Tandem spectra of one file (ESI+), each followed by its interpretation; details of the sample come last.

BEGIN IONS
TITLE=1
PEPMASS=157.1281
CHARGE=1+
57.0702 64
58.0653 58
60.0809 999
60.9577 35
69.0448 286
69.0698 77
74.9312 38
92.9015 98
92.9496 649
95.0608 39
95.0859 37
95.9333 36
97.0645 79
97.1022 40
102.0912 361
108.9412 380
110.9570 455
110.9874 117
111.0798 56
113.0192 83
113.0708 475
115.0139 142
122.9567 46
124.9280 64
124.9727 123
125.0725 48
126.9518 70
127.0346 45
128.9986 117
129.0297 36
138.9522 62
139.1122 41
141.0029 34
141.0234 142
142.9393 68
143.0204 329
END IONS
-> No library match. No confident formula. Eluted at 891 s.

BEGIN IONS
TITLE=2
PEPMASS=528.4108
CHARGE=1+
57.0700 141 C4H9+
71.0854 201 C5H11+
73.0646 62 C4H9O+
83.0859 21
85.1012 251 C6H13+
87.0439 52 C4H7O2+
89.0596 999 C4H9O2+
99.1166 39
107.0694 19
117.0910 83 C6H13O2+
133.0857 673 C6H13O3+
133.1089 32
134.0874 23
141.1629 73 C10H21+
161.1855 17
177.1122 256 C8H17O4+
185.1909 78
221.1373 52 C10H21O5+
229.2151 157 C14H29O2+
273.2408 90
283.1739 28
311.2900 41
327.1981 23
371.2283 60 C16H35O9+
415.7136 20
434.1193 19
435.1218 25
511.3806 251
END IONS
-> Likely CCCCCCCCCCOCCOCCOCCOCCOCCOCCOCCOCCO or a close isomer (C26H54O9, [M+NH4]+). Class: Organooxygen compounds. Estimated probability 0.71. Eluted at 900 s.
Possible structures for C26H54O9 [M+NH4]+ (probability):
  CCCCCCCCCCOCCOCCOCCOCCOCCOCCOCCOCCO (0.71)
  none of these (0.29)

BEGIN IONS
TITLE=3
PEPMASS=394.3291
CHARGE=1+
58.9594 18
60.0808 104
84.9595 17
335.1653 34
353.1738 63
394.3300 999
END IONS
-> Ion formula C22H45NNaO3+; adduct and structure open. Another ion of the same compound would help confirm this. Eluted at 915 s.

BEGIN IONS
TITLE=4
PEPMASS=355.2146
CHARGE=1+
57.0701 104 C4H9+
60.0811 12
71.0855 105 C5H11+
84.9601 16
85.1013 55 C6H13+
89.0597 296 C4H9O2+
91.0570 21
107.0703 999 C4H11O3+
108.0736 19
187.0285 18
205.0224 11
218.9136 16
275.2563 19
285.0107 14
323.1609 277
341.0484 14
341.2397 75
END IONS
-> Likely 2-(2-dodecoxyethoxy)ethyl hydrogen sulfate, CCCCCCCCCCCCOCCOCCOS(=O)(=O)O or a close isomer (C16H34O6S, [M+H]+). Class: Organic sulfuric acids and derivatives. Estimated probability 0.70. Eluted at 919 s.
Possible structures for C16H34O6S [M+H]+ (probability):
  2-(2-dodecoxyethoxy)ethyl hydrogen sulfate, CCCCCCCCCCCCOCCOCCOS(=O)(=O)O (0.70)
  none of these (0.30)

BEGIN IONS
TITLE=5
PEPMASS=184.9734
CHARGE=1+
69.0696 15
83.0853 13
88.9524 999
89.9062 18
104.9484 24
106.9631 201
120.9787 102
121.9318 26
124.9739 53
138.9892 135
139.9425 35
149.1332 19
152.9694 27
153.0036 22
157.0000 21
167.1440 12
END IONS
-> Reads as inorganic or metal-containing ion. Estimated probability 0.80. Eluted at 926 s.

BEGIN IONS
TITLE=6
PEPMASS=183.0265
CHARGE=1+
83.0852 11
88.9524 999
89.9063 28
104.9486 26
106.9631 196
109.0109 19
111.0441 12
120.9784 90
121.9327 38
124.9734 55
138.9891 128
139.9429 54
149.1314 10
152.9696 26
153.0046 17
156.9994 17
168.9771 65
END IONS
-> Reads as inorganic or metal-containing ion. Estimated probability 0.80. Eluted at 930 s.

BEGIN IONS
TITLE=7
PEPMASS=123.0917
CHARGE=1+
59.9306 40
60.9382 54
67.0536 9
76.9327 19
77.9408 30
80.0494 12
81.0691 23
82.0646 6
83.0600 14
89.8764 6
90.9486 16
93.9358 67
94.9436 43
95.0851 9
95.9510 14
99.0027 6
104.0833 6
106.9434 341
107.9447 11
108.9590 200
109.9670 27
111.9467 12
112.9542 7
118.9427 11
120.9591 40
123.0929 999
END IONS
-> Tentative composition C7H11N2+. The call may need more than this one scan. Eluted at 932 s.

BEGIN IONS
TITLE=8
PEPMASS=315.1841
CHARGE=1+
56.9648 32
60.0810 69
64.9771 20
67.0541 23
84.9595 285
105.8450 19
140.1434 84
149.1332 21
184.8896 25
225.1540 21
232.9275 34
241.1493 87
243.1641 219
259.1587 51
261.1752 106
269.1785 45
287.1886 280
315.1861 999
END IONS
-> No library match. No confident formula. Precursor loses CO to 287.1886, CH2O2 to 269.1785. Eluted at 935 s.

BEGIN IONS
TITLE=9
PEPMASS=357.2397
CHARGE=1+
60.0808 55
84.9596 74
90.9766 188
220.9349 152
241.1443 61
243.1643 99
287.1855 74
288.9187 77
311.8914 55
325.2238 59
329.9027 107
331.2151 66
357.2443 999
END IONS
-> Ion formula C18H38KO4+; adduct and structure open. Another ion of the same compound would help confirm this. Eluted at 943 s.

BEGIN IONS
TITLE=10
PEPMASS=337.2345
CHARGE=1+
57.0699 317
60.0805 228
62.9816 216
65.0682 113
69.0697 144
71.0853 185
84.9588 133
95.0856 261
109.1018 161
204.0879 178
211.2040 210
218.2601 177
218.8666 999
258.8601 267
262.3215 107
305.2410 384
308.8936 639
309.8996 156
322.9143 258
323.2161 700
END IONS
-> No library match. No confident formula. Eluted at 956 s.

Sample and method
Organism or sample type: Mus musculus
MS platform: Q Exactive HF
Material: pancreatic islets
Project: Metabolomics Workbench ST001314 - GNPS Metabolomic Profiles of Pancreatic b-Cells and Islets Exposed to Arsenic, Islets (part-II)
